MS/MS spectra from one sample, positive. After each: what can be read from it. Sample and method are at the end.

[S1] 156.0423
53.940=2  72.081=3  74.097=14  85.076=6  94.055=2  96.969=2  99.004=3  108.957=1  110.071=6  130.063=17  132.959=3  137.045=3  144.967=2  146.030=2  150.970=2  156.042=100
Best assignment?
Losses from the precursor: C3H9N to 96.969. Observed at 2.1 min.

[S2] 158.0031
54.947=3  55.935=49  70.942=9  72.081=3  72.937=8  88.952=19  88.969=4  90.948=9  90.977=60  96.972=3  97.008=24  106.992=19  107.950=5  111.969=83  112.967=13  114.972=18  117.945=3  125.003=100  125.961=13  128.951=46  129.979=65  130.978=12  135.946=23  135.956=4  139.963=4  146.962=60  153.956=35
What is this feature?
Likely inorganic or metal-containing ion. Confidence 0.80. Observed at 2.1 min.

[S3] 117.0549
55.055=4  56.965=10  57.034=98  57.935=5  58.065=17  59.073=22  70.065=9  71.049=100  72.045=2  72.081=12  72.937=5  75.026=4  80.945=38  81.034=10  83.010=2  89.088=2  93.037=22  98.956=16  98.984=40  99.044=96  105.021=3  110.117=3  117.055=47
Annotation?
Ion C5H9O3+, likely [M+H]+ of C5H8O3; structure open. Confidence 0.75. Observed at 2.1 min.
Peak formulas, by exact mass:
  m/z 117.055 C5H9O3+ (precursor)
  m/z 99.044 C5H7O2+ (H2O lost)
  m/z 81.034 C5H5O+ (2 H2O lost)
  m/z 71.049 C4H7O+ (CH2O2 lost)
  m/z 57.034 C3H5O+ (C2H4O2 lost)
  m/z 55.055 C4H7+ (CH2O3 lost)
Possible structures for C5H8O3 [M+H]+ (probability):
  0.22 Levulinic acid, CC(=O)CCC(=O)O
  0.10 3-Oxopentanoic acid, CCC(=O)CC(=O)O
  0.04 2-(2-hydroxycyclopropyl)acetic acid, O=C(O)CC1CC1O
  0.64 other

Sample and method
Run details: method: positive mode, data-dependent MS2, Q Exactive; run type: pooled QC
Project: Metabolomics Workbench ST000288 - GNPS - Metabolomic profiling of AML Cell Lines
